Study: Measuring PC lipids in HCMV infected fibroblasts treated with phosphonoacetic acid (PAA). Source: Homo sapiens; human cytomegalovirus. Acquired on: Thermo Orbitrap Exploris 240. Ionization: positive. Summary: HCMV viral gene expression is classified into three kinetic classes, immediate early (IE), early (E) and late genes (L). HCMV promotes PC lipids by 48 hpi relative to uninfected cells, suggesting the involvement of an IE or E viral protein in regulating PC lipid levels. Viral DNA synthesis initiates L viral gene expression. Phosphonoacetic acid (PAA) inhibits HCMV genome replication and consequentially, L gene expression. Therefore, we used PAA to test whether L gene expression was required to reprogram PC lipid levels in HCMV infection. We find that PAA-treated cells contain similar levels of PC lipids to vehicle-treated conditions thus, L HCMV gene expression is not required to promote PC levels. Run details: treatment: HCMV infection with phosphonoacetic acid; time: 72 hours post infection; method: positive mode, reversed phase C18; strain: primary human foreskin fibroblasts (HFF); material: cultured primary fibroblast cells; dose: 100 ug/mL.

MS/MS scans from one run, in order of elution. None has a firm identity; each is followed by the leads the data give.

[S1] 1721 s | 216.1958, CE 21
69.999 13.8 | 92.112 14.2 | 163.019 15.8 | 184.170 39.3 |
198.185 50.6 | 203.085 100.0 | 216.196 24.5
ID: Ion C12H26NO2+, likely [M+H]+ of C12H25NO2; structure open.

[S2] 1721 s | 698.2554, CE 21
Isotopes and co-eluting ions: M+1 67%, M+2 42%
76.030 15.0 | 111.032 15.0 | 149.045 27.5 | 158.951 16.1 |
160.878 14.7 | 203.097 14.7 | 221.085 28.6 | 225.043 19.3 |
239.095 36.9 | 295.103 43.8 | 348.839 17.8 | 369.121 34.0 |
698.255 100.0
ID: Likely siloxane background ion. This scan alone may not settle the call. (p = 0.93)

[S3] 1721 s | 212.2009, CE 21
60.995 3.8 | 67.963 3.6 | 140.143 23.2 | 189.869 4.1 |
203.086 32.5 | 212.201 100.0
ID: Composition C13H26NO+; not identified further. This scan alone may not settle the call.

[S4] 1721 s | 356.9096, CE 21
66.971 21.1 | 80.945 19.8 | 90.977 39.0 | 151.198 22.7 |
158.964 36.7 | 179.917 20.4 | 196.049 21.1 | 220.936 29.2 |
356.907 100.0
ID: Likely inorganic or metal-containing ion. (p = 0.65)

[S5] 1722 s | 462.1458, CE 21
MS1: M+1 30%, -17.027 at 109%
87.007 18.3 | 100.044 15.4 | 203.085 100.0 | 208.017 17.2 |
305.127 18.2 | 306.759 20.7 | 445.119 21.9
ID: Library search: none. No confident formula. Precursor loses NH3 to 445.119.

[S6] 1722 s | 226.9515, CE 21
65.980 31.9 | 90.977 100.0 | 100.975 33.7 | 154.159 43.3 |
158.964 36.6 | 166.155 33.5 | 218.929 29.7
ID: Likely inorganic or metal-containing ion. (p = 0.65)

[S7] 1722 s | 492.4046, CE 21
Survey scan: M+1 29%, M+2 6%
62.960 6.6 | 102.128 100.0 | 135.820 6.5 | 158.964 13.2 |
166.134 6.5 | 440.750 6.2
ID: Best ion formula, uncertain: C30H54NO4+. (p = 0.50)

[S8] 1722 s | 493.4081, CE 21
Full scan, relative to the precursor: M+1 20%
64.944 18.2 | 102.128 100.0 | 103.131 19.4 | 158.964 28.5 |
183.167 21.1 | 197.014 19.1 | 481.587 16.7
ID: Best ion formula, uncertain: C30H54NO4+. The selected precursor is its M+1 isotope peak.

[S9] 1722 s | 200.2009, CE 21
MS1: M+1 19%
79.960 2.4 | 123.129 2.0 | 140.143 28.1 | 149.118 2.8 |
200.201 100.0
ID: Ion C12H26NO+, likely [M+H]+ of C12H25NO; structure open. (p = 0.78)

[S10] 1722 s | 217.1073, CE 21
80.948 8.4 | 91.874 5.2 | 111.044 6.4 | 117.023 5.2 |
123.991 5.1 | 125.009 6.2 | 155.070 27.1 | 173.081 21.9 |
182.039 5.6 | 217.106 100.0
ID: Best ion formula, uncertain: C10H17O5+. This spectrum alone may not be enough to confirm it. (p = 0.79).
Chance of each structure: bis(2-hydroxyethyl) hexanedioate, O=C(CCCCC(=O)OCCO)OCCO as [M+H-H2O]+: 0.10; Lactone G (AA-DEG), O=C1CCCCC(=O)OCCOCCO1 as [M+H]+: 0.10; 6-[2-(2-hydroxyethoxy)ethoxy]-6-oxohexanoic acid, O=C(O)CCCCC(=O)OCCOCCO as [M+H-H2O]+: 0.07; other: 0.73

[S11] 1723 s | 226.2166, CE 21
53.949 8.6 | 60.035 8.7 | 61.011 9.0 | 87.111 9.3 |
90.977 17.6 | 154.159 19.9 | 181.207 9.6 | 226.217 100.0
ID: Best ion formula, uncertain: C14H28NO+. This scan alone may not settle the call. The spectrum may be mixed.

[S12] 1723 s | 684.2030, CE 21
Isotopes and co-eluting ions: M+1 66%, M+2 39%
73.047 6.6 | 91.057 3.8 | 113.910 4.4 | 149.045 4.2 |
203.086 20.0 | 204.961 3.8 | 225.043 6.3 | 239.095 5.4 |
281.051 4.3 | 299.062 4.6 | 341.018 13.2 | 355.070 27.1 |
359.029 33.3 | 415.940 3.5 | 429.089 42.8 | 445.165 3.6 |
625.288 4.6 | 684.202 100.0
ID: Likely siloxane background ion. (p = 0.95)

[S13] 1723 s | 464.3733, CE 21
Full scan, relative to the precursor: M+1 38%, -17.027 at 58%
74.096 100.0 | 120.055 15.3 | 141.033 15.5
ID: Best ion formula, uncertain: C28H50NO4+. This scan alone may not settle the call. (p = 0.85)

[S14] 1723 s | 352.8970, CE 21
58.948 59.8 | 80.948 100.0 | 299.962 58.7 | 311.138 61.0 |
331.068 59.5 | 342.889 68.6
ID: Likely inorganic or metal-containing ion. (p = 0.65)

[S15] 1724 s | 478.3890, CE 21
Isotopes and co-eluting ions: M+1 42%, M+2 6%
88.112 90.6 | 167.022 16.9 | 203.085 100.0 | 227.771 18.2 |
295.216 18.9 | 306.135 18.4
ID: Best ion formula, uncertain: C29H52NO4+.

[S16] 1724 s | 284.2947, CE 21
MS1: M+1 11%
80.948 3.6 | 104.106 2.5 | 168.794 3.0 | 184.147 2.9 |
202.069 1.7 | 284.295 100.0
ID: Best ion formula, uncertain: C18H38NO+.

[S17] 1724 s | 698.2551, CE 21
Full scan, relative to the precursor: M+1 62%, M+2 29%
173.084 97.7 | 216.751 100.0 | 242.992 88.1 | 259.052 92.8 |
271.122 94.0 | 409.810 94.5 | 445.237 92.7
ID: Likely siloxane background ion. This scan alone may not settle the call. (p = 0.93)

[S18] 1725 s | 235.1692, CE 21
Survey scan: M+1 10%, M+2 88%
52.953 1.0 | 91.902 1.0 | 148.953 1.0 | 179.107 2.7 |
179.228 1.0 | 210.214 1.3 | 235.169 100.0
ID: Best ion formula, uncertain: C15H23O2+.

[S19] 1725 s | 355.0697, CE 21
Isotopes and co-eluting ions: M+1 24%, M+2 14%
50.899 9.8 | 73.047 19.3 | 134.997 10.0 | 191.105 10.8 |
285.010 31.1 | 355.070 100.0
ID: Likely siloxane background ion. This scan alone may not settle the call. (p = 0.93)

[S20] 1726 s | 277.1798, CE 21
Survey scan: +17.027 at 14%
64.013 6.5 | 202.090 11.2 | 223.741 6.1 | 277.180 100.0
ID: Best ion formula, uncertain: C17H25O3+. This scan alone may not settle the call.

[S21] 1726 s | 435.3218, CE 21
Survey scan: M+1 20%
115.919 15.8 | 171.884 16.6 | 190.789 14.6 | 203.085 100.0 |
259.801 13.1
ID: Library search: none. Candidate ion formulas, none certain: C25H43N2O4+ (39% of fragment height).

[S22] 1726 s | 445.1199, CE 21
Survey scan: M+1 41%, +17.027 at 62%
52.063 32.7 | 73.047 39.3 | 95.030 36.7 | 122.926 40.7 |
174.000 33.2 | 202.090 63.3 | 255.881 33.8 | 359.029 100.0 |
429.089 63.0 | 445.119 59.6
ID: Likely siloxane background ion. This scan alone may not settle the call. (p = 0.93)

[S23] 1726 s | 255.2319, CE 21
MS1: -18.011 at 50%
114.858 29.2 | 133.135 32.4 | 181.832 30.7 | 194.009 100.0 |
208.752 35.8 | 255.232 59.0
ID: Best ion formula, uncertain: C16H31O2+. Much of the strong signal is not assigned to this ion.

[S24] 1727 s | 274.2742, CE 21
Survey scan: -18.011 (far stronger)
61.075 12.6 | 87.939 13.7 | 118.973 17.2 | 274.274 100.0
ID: Best ion formula, uncertain: C16H36NO2+.

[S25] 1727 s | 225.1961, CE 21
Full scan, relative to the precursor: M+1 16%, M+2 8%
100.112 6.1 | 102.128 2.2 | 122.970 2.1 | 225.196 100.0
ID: Ion C13H25N2O+, likely [M+H]+ of C13H24N2O; structure open. (p = 0.71).
Chance of each structure for C13H24N2O [M+H]+: Dicyclohexylurea, O=C(NC1CCCCC1)NC1CCCCC1: 0.36; other: 0.64
